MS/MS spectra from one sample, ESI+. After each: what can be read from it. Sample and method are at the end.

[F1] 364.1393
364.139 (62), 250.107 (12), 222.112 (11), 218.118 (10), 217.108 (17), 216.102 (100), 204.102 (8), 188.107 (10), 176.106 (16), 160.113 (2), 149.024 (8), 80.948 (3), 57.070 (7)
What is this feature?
Fragments with one fitting formula: 57.070 C4H9+. Tentative formulas, best first: C18H22NO7+ (score 0.24, explains 79%). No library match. Eluted at 2.5 min.

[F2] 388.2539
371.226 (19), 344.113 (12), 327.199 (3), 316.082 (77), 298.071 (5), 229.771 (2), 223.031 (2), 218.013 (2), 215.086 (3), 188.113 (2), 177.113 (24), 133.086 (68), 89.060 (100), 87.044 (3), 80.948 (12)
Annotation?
[M+NH4]+ of C16H34O9, probably Octaethylene glycol, OCCOCCOCCOCCOCCOCCOCCOCCO. A better scan would help confirm this. Eluted at 2.5 min.
Possible structures for C16H34O9 [M+NH4]+ (probability): Octaethylene glycol, OCCOCCOCCOCCOCCOCCOCCOCCO: 0.83; other: 0.17
Annotated peaks: m/z 89.060 C4H9O2+ (piece *CCOCCO); m/z 133.086 C6H13O3+ (piece *CCOCCOCCO); m/z 177.113 C8H17O4+ (piece *CCOCCOCCOCCO)

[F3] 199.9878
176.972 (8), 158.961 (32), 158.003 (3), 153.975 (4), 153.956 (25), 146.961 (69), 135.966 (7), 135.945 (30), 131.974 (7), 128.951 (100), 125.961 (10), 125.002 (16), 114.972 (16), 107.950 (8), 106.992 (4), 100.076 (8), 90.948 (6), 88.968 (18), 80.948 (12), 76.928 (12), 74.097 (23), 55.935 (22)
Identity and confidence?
Likely inorganic or metal-containing ion. Eluted at 2.5 min.

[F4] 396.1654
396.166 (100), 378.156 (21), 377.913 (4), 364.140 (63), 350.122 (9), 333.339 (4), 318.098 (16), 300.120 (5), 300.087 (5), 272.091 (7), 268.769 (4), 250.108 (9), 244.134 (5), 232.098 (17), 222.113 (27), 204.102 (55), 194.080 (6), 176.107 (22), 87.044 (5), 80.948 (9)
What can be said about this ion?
Precursor loses H2O to 378.156, CH4O to 364.140, C6H10O4 to 250.108. Tentative formulas, best first: C19H26NO8+ (score 0.61, explains 71%). Top candidate: [M+H]+ of C19H25NO8. Under C19H26NO8+: assigned ions: 378.156 C19H24NO7+, 364.140 C18H22NO7+, 318.098 C16H16NO6+, 300.087 C16H14NO5+, 250.108 C13H16NO4+, 232.098 C13H14NO3+, 222.113 C12H16NO3+, 204.102 C12H14NO2+, 194.080 C10H12NO3+, 176.107 C11H14NO+, 87.044 C4H7O2+. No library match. Eluted at 2.6 min.

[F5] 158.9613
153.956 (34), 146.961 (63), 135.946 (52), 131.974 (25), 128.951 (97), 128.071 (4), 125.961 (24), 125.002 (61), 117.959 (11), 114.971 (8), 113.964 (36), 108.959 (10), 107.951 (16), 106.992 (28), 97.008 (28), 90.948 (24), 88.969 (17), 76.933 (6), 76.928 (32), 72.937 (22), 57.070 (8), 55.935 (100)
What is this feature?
Likely inorganic or metal-containing ion. Eluted at 2.6 min.

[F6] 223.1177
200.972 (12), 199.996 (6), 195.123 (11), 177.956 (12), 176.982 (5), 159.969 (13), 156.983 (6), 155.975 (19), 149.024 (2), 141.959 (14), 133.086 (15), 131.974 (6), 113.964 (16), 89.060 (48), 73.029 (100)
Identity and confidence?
[M+H]+ of C9H18O6; best candidate, uncertain: 2-[2-[2-(2-hydroxyethoxy)ethoxy]ethoxy]ethyl formate, O=COCCOCCOCCOCCO. Eluted at 2.6 min.
Possible structures for C9H18O6 [M+H]+ (probability): 2-[2-[2-(2-hydroxyethoxy)ethoxy]ethoxy]ethyl formate, O=COCCOCCOCCOCCO: 0.51; other: 0.49
Annotated peaks: m/z 73.029 C3H5O2+ (loss of C6H14O4); m/z 89.060 C4H9O2+ (loss of C5H10O4); m/z 133.086 C6H13O3+ (loss of C3H6O3); m/z 195.123 C8H19O5+ (loss of CO)

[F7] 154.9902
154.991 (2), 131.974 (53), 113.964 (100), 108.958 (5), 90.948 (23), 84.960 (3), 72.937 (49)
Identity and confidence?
Likely inorganic or metal-containing ion. Eluted at 2.6 min.

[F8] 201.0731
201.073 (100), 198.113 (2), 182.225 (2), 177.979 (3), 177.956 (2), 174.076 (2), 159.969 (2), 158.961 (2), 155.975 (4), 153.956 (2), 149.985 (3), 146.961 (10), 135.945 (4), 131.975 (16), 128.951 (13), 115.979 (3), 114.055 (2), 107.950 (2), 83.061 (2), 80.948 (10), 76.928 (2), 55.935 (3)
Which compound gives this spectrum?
Likely inorganic or metal-containing ion. Eluted at 2.6 min.

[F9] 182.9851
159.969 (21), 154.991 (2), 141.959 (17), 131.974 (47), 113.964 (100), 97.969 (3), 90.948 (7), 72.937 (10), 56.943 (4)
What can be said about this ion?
Likely inorganic or metal-containing ion. Eluted at 2.6 min.

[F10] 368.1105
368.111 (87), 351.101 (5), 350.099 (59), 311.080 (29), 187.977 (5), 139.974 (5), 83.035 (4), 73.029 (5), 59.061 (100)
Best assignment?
Tentative composition C18H19NNaO6+. A better scan would help confirm this. Eluted at 2.6 min.

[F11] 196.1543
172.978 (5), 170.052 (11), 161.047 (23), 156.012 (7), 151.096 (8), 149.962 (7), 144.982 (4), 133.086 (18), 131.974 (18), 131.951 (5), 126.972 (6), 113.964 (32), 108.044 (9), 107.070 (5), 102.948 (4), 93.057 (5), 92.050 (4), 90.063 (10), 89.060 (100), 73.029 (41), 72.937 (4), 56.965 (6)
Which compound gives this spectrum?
Tentative composition C8H22NO4+. A better scan would help confirm this. Eluted at 2.6 min.
Annotated peaks: m/z 73.029 C3H5O2+ (loss of C5H17NO2); m/z 89.060 C4H9O2+ (loss of C4H13NO2); m/z 107.070 C4H11O3+ (loss of C4H11NO); m/z 133.086 C6H13O3+ (loss of C2H9NO); m/z 151.096 C6H15O4+ (loss of C2H7N)

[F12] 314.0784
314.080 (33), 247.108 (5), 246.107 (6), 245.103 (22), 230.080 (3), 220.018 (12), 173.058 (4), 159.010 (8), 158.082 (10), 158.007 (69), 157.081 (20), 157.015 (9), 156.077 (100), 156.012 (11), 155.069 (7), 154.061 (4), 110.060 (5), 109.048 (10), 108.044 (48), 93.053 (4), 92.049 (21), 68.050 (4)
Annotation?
Tentative composition C18H13NNaO3+. This ion alone may not settle the call. Eluted at 2.6 min.

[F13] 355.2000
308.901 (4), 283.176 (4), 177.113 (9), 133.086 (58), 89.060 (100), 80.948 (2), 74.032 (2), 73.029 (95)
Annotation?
Tentative composition C21H27N2O3+. A better scan would help confirm this. Eluted at 2.7 min.
Annotated peaks: m/z 73.029 C3H5O2+

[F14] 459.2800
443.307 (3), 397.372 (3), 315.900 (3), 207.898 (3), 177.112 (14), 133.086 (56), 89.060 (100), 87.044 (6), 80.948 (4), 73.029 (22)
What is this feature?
[M+H]+ of C20H42O11; best candidate, uncertain: decaethylene glycol, OCCOCCOCCOCCOCCOCCOCCOCCOCCOCCO. Class: Organooxygen compounds. Eluted at 2.7 min.
Possible structures for C20H42O11 [M+H]+ (probability): decaethylene glycol, OCCOCCOCCOCCOCCOCCOCCOCCOCCOCCO: 0.66; other: 0.34
Annotated peaks: m/z 73.029 C3H5O2+; m/z 87.044 C4H7O2+; m/z 89.060 C4H9O2+; m/z 133.086 C6H13O3+; m/z 177.112 C8H17O4+

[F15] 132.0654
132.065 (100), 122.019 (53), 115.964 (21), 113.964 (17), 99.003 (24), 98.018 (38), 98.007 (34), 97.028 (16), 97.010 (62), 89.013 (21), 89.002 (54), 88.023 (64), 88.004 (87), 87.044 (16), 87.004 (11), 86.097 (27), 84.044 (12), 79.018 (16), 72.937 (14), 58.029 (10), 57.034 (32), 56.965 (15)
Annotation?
Tentative composition C5H10NO3+. The call may need more than this one scan. Some main peaks are unassigned, so the spectrum may be mixed. Eluted at 2.7 min.

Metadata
Instrument: Q Exactive
Preparation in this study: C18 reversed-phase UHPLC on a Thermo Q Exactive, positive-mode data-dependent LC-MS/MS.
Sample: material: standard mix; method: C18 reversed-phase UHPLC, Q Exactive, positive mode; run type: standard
Data set: EMP 500 Metabolomics
